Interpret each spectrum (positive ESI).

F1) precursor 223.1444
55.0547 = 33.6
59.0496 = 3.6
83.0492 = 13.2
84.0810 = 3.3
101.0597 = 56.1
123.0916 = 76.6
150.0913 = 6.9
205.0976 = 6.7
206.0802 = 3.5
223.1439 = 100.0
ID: Best ion formula, uncertain: C12H19N2O2+. Confidence 0.84. tR 31 s.
Peak formulas, by exact mass: 223.1439: C12H19N2O2+ (precursor); 150.0913: C9H12NO+ loss of C3H7NO; 123.0916: C7H11N2+; 101.0597: C5H9O2+; 84.0810: C5H10N+; 83.0492: C5H7O+; 59.0496: C3H7O+; 55.0547: C4H7+

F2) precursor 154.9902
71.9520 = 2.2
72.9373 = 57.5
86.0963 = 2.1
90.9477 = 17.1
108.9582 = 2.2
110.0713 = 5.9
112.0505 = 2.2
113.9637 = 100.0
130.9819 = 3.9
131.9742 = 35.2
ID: Reads as inorganic or metal-containing ion. Confidence 0.80. tR 31 s.

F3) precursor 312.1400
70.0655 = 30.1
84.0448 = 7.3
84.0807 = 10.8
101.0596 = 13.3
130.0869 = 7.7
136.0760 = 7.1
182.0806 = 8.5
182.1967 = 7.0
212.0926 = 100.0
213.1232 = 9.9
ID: By mass alone: 136.0760 C8H10NO+, 101.0596 C5H9O2+, 84.0807 C5H10N+, 84.0448 C4H6NO+, 70.0655 C4H8N+. No confident formula. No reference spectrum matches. tR 31 s.

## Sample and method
Source: Rattus norvegicus
Acquired on: Q Exactive
This injection: method: C18 reverse phase, positive mode, Q Exactive; extract: 50% MeOH; setting: site MI; material: cecum
Dataset: CMI - SEED - Cecum Metabolomics
